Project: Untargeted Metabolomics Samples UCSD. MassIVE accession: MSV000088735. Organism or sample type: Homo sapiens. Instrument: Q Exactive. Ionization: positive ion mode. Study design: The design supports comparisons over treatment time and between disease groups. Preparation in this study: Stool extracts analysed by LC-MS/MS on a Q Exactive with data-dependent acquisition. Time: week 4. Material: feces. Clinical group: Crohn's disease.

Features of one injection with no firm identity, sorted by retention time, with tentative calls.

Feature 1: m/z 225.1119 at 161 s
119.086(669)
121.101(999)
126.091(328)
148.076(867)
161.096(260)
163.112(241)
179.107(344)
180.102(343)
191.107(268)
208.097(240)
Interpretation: Ion C12H17O4+, likely [M+H]+ of C12H16O4; structure open. (p = 0.87).
Annotated peaks: 119.086 C9H11+; 121.101 C9H13+; 161.096 C11H13O+ (CH2O2 + H2O lost); 163.112 C11H15O+ (CH2O3 lost); 179.107 C11H15O2+ (CH2O2 lost)

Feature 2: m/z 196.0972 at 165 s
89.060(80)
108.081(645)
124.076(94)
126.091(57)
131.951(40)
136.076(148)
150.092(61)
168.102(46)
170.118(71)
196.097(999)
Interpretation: Tentative composition C10H14NO3+. (p = 0.78).
Annotated peaks: 89.060 C4H9O2+; 108.081 C7H10N+ (C3H4O3 lost); 124.076 C7H10NO+ (C3H4O2 lost); 126.091 C7H12NO+ (C3H2O2 lost); 136.076 C8H10NO+ (C2H4O2 lost); 150.092 C9H12NO+ (CH2O2 lost); 168.102 C9H14NO2+ (CO lost); 196.097 C10H14NO3+ precursor
Possible structures for C10H13NO3 [M+H]+ (probability): 3-(5-formyl-2,4-dimethyl-1H-pyrrol-3-yl)propanoic acid, Cc1[nH]c(C=O)c(C)c1CCC(=O)O (14%); other (86%)

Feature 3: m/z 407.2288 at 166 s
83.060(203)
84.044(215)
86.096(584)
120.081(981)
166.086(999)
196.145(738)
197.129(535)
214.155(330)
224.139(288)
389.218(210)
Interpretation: Tentatively Gln-Leu-Phe, CC(C)CC(NC(=O)C(N)CCC(N)=O)C(=O)NC(Cc1ccccc1)C(=O)O or a related isomer (C20H30N4O5, [M+H]+). Likely class: Polypeptides. (p = 0.52).
Annotated peaks: 83.060 C4H7N2+; 84.044 C4H6NO+; 86.096 C5H12N+; 120.081 C8H10N+; 166.086 C9H12NO2+; 196.145 C10H18N3O+; 197.129 C10H17N2O2+; 214.155 C10H20N3O2+; 224.139 C11H18N3O2+; 389.218 C20H29N4O4+ (H2O lost)
Possible structures for C20H30N4O5 [M+H]+ (probability): Gln-Leu-Phe, CC(C)CC(NC(=O)C(N)CCC(N)=O)C(=O)NC(Cc1ccccc1)C(=O)O (23%); Gln-Ile-Phe, CCC(C)C(NC(=O)C(N)CCC(N)=O)C(=O)NC(Cc1ccccc1)C(=O)O (11%); other (66%)

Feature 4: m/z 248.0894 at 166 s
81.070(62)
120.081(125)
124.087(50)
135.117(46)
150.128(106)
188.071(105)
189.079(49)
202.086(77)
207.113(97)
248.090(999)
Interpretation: The ion is C11H15NNaO4+. Another ion of the same compound would help confirm this.

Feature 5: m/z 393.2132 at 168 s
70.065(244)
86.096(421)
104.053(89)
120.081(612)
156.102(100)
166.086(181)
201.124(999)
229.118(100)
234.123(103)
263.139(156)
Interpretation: Tentatively Asn-Ile-Phe, CCC(C)C(NC(=O)C(N)CC(N)=O)C(=O)NC(Cc1ccccc1)C(=O)O or a related isomer (C19H28N4O5, [M+H]+). (p = 0.51).
Annotated peaks: 70.065 C4H8N+; 86.096 C5H12N+; 120.081 C8H10N+; 156.102 C8H14NO2+; 166.086 C9H12NO2+; 201.124 C9H17N2O3+; 229.118 C10H17N2O4+; 234.123 C12H16N3O2+; 263.139 C14H19N2O3+

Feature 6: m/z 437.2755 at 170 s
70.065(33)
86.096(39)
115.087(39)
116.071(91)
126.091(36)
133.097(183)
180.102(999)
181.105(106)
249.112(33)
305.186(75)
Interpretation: Tentative formulas, best first: C22H37N4O5+ (100% of fragment height). If right, neutral C22H36N4O5, [M+H]+. Assuming C22H37N4O5+: assigned ions: 305.186 C17H25N2O3+, 180.102 C10H14NO2+, 133.097 C5H13N2O2+, 116.071 C5H10NO2+. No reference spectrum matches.

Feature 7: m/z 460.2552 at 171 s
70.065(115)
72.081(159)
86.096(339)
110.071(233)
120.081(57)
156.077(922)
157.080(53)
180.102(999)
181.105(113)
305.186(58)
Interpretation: Fragments with one fitting formula: 156.077 C6H10N3O2+, 120.081 C8H10N+, 110.071 C5H8N3+, 86.096 C5H12N+, 72.081 C4H10N+, 70.065 C4H8N+. Possible markers: 110.071 (histidine immonium), 86.096 (leucine or isoleucine immonium). Tentative formulas, best first: C23H34N5O5+ (97% of fragment height). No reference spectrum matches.

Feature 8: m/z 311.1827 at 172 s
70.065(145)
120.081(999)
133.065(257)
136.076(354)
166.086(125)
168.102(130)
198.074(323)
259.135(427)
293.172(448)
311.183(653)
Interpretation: Mass differences fit H2O to 293.172. Fragments with one fitting formula: 136.076 C8H10NO+, 120.081 C8H10N+, 70.065 C4H8N+. Possible markers: 136.076 (tyrosine immonium), 120.081 (phenylalanine immonium). Formula: undetermined. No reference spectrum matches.
